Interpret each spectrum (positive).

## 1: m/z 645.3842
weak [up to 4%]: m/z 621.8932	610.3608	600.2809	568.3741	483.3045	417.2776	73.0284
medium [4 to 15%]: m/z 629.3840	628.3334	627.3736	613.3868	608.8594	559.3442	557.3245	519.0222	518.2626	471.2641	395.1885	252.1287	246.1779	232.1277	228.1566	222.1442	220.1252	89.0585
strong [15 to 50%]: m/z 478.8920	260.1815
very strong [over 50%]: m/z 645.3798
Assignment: Neutral losses: H2O to 627.3736. Fragments with one fitting formula: 73.0284 C3H5O2+. Observed at 7.2 min.

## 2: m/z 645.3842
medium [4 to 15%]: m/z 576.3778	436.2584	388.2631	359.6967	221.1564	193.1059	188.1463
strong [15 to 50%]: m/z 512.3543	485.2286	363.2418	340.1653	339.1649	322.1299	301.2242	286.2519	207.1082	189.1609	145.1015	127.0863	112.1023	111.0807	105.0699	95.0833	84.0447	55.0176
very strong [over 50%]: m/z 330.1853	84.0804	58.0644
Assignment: Fragments with one fitting formula: 145.1015 C11H13+, 111.0807 C7H11O+, 105.0699 C8H9+, 84.0804 C5H10N+, 84.0447 C4H6NO+, 58.0644 C3H8N+, 55.0176 C3H3O+. Observed at 7.2 min.

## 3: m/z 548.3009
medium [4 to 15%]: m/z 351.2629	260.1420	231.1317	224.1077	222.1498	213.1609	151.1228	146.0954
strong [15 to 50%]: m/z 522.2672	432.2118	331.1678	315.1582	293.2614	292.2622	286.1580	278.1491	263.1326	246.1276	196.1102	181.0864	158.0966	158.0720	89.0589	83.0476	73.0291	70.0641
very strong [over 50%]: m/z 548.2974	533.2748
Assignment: Fragments with one fitting formula: 158.0966 C11H12N+, 151.1228 C9H15N2+, 89.0589 C4H9O2+, 73.0291 C3H5O2+, 70.0641 C4H8N+. Observed at 7.3 min.

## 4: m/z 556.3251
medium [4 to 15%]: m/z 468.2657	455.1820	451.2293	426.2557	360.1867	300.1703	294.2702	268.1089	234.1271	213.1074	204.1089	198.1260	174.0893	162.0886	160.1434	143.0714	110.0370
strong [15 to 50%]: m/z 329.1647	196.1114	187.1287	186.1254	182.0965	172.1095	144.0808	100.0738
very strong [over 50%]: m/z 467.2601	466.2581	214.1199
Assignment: Fragments with one fitting formula: 160.1434 C7H18N3O+, 144.0808 C10H10N+. Observed at 7.3 min.

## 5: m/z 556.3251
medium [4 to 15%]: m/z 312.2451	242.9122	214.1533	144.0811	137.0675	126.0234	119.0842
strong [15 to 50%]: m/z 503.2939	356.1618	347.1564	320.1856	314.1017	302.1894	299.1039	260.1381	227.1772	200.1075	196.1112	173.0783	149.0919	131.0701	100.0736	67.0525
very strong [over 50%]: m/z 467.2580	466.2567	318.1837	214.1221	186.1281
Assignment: Fragments with one fitting formula: 149.0919 C5H13N2O3+, 144.0811 C10H10N+. Observed at 7.3 min.

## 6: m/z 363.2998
weak [up to 4%]: m/z 120.0423
medium [4 to 15%]: m/z 163.0461	112.0729	105.0680	69.0328 [C4H5O+]	66.9836	55.0535 [C4H7+]	53.0368
strong [15 to 50%]: m/z 79.0536 [C6H7+]	77.0381 [C6H5+]
very strong [over 50%]: m/z 86.0595 [C4H8NO+]
Assignment: Ion formula probably C22H39N2O2+. A better scan would help confirm this. Estimated probability 0.73. Observed at 7.3 min.
Ranked candidates for C22H38N2O2 [M+H]+: N-(1-nitrosobutan-2-yl)octadeca-9,12,15-trienamide, CCC=CCC=CCC=CCCCCCCCC(=O)NC(CC)CN=O: 0.29 | other: 0.71

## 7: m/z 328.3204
weak [up to 4%]: m/z 80.0567
medium [4 to 15%]: m/z 243.1027	194.8716	140.1416	123.1147	108.0963	96.0789	81.0017	79.0531 [C6H7+]	71.0504	69.0698 [C5H9+]	65.0386 [C5H5+]	58.0718
strong [15 to 50%]: m/z 95.0845 [C7H11+]	70.0649 [C4H8N+]	57.0693 [C4H9+]	57.0332 [C3H5O+]	53.0392 [C4H5+]
very strong [over 50%]: m/z 81.0694 [C6H9+]	67.0541 [C5H7+]	55.0542 [C4H7+]
Assignment: C20H42NO2+; most likely C20H41NO2 as [M+H]+. No structure assigned. Estimated probability 0.81. Observed at 7.3 min.

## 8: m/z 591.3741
medium [4 to 15%]: m/z 309.2238	243.2063 [C13H27N2O2+]	240.1339 [C11H18N3O3+]	193.1569 [C11H19N3+•]	185.0929 [C8H13N2O3+]	183.0756 [C8H11N2O3+]	157.0962 [C7H13N2O2+]	143.0833	131.0527	123.0511	99.0787	96.0890
strong [15 to 50%]: m/z 591.3702 [precursor]	546.3511 [C30H48N3O6+]	332.2564	289.2167 [C19H29O2+]	261.2211 [C18H29O+]	232.1270	165.1275 [C11H17O+]	147.1167 [C11H15+]	147.0759 [C5H11N2O3+]	129.0642	112.0759 [C6H10NO+]	103.0862 [C4H11N2O+]	95.0842	84.0440 [C4H6NO+]
very strong [over 50%]: m/z 233.1883	130.0493 [C5H8NO3+]
Assignment: C31H51N4O7+; most likely C31H50N4O7 as [M+H]+. No structure assigned. Another ion of the same compound would help confirm this. Estimated probability 0.90. Observed at 7.3 min.

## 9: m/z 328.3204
weak [up to 4%]: m/z 262.1591	71.0652
medium [4 to 15%]: m/z 231.0998	222.1250	191.0824	165.0662	117.0678	107.0822	93.0709	91.0532 [C7H7+]	85.0639 [C5H9O+]	80.0544	70.0640	68.0541	66.0451	59.0488 [C3H7O+]	56.0563
strong [15 to 50%]: m/z 79.0530	69.0704 [C5H9+]	58.0647 [C3H8N+]	55.0542 [C4H7+]	53.0387 [C4H5+]
very strong [over 50%]: m/z 81.0695 [C6H9+]	67.0541 [C5H7+]	57.0700 [C4H9+]
Assignment: C20H42NO2+; most likely C20H41NO2 as [M+H]+. No structure assigned. Estimated probability 0.88. Observed at 7.3 min.
Ranked candidates for C20H38O2 [M+NH4]+: oleyl acetate, CCCCCCCCC=CCCCCCCCCOC(C)=O: 0.19 | [(Z)-octadec-8-enyl] acetate, CCCCCCCCCC=CCCCCCCCOC(C)=O: 0.09 | Vaccenyl acetate, CCCCCCC=CCCCCCCCCCCOC(C)=O: 0.06 | other: 0.66

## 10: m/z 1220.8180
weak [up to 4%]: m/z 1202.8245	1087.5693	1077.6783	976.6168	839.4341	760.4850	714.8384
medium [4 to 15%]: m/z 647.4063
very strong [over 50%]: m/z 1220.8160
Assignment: Ion formula probably C61H110N11O14+. Observed at 7.3 min.

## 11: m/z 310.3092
medium [4 to 15%]: m/z 149.0264	112.0101	96.0811 [C6H10N+]	57.0348
strong [15 to 50%]: m/z 200.1446	84.0437 [C4H6NO+]	78.0461 [C6H6+•]	69.0697 [C5H9+]	65.0396	60.0807 [C3H10N+]	57.0689 [C4H9+]	56.0546
very strong [over 50%]: m/z 95.0851 [C7H11+]	81.0690 [C6H9+]	67.0531	55.0544 [C4H7+]
Assignment: Ion formula probably C20H40NO+. Estimated probability 0.58. Observed at 7.4 min.
Ranked candidates: 1-aminoicosa-11,14-dien-2-ol, CCCCCC=CCC=CCCCCCCCCC(O)CN as [M+H]+: 0.04 | N,N-Dimethylsphingosine, CCCCCCCCCCCCCC=CC(O)C(CO)N(C)C as [M+H-H2O]+: 0.03 | other: 0.93

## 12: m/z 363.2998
weak [up to 4%]: m/z 320.0881	207.2094	93.0706
medium [4 to 15%]: m/z 363.3013 [precursor]	347.1562	345.2432	243.2055 [C13H27N2O2+]	238.0941	177.1645 [C13H21+]	171.1024	162.0665	135.1158 [C10H15+]	107.0827	103.0854 [C4H11N2O+]	87.0618	85.0991	59.0498 [C3H7O+]
strong [15 to 50%]: m/z 85.0749 [C4H9N2+]
very strong [over 50%]: m/z 86.0604 [C4H8NO+]
Assignment: Ion formula probably C22H39N2O2+. A better scan would help confirm this. Estimated probability 0.73. Observed at 7.4 min.
Ranked candidates for C22H38N2O2 [M+H]+: N-(1-nitrosobutan-2-yl)octadeca-9,12,15-trienamide, CCC=CCC=CCC=CCCCCCCCC(=O)NC(CC)CN=O: 0.29 | other: 0.71

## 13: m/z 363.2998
medium [4 to 15%]: m/z 263.8098	119.0841	109.9895	98.0638	91.0548 [C7H7+]	69.0711	69.0323	55.0537 [C4H7+]
strong [15 to 50%]: m/z 165.0576	124.9920	88.0743	80.0572	79.0537 [C6H7+]	65.0392 [C5H5+]	58.0645 [C3H8N+]
very strong [over 50%]: m/z 86.0590 [C4H8NO+]
Assignment: C22H39N2O2+; most likely C22H38N2O2 as [M+H]+. No structure assigned. Estimated probability 0.74. Observed at 7.4 min.
Ranked candidates for C22H38N2O2 [M+H]+: N-(1-nitrosobutan-2-yl)octadeca-9,12,15-trienamide, CCC=CCC=CCC=CCCCCCCCC(=O)NC(CC)CN=O: 0.46 | other: 0.54

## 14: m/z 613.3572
strong [15 to 50%]: m/z 568.3322 [C30H47N3NaO6+]	486.3008	467.3038	401.2529	400.2456	381.2515	363.1709	362.1639	355.2412	354.2384	335.1363	306.1049 [C12H17N3NaO5+]	280.1351	279.1322	261.1367	209.0850	199.1787	194.0966 [C14H12N+]	192.0608 [C5H10N3O5+]	151.0453	147.1134	146.0580 [C7H9NNaO+]	111.0788	101.0597 [C5H9O2+]	95.0491 [C6H7O+]	58.0648 [C3H8N+]
very strong [over 50%]: m/z 485.2973	310.2126
Assignment: C31H50N4NaO7+; most likely C31H50N4O7 as [M+Na]+. No structure assigned. A better scan would help confirm this. Estimated probability 0.90. Observed at 7.4 min.

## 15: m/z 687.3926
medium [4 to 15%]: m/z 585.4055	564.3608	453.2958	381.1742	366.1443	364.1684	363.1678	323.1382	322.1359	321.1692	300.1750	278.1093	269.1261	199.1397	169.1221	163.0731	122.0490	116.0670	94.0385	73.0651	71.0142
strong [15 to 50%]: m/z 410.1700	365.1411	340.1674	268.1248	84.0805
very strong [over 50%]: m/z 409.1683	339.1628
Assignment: Fragments with one fitting formula: 84.0805 C5H10N+, 73.0651 C4H9O+. Observed at 7.4 min.

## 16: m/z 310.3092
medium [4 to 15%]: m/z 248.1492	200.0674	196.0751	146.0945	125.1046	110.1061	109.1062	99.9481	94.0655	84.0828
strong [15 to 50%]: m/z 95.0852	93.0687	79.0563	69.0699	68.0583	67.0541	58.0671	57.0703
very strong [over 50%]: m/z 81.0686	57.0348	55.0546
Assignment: Ion formula probably C20H40NO+. Observed at 7.4 min.

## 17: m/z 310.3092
medium [4 to 15%]: m/z 195.1187	195.0513	160.1093	121.0988	70.0640
strong [15 to 50%]: m/z 192.0682	88.0121	83.0855 [C6H11+]	69.0697 [C5H9+]
very strong [over 50%]: m/z 79.0529	67.0536 [C5H7+]	58.0651 [C3H8N+]	57.0705 [C4H9+]	55.0538 [C4H7+]
Assignment: Ion formula probably C20H40NO+. Estimated probability 0.84. Observed at 7.4 min.
Ranked candidates: N,N-Dimethylsphingosine, CCCCCCCCCCCCCC=CC(O)C(CO)N(C)C as [M+H-H2O]+: 0.17 | N-[(Z)-octadec-9-enyl]acetamide, CCCCCCCCC=CCCCCCCCCNC(C)=O as [M+H]+: 0.05 | other: 0.78

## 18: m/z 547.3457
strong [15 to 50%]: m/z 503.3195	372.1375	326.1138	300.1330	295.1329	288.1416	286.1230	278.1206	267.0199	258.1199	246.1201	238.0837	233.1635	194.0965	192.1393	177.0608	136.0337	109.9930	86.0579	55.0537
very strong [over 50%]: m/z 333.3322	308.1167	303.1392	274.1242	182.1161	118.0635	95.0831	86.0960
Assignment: Fragments with one fitting formula: 86.0960 C5H12N+, 55.0537 C4H7+. Observed at 7.4 min.

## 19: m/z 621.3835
weak [up to 4%]: m/z 406.1577	396.1919	363.1587	341.1639	278.1104	166.0457
medium [4 to 15%]: m/z 395.1887 [C16H28N4NaO6+]	340.1664	322.1370 [C13H21N3NaO5+]	306.1066	305.1212	251.0989	183.0744 [C6H12N2NaO3+]	165.0624	111.0790	58.0647 [C3H8N+]
strong [15 to 50%]: m/z 424.1876	366.1467	268.1263 [C10H19N3NaO4+]
very strong [over 50%]: m/z 423.1848 [C17H28N4NaO7+]	365.1423 [C14H22N4NaO6+]	339.1637
Assignment: Ion formula probably C30H54N4NaO8+. Another ion of the same compound would help confirm this. Estimated probability 0.69. Observed at 7.4 min.

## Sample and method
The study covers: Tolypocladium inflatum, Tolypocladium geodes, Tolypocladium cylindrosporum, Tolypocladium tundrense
MS platform: 6545 Q-TOF LC/MS
Study design: Prefractions and HPLC fractions from four Tolypocladium fungal species were analysed by LC-MS and molecular networking to find peptaibols and related peptides such as tolypocladamide. The runs include methanol blanks and successive fractionation steps of T. inflatum.
Preparation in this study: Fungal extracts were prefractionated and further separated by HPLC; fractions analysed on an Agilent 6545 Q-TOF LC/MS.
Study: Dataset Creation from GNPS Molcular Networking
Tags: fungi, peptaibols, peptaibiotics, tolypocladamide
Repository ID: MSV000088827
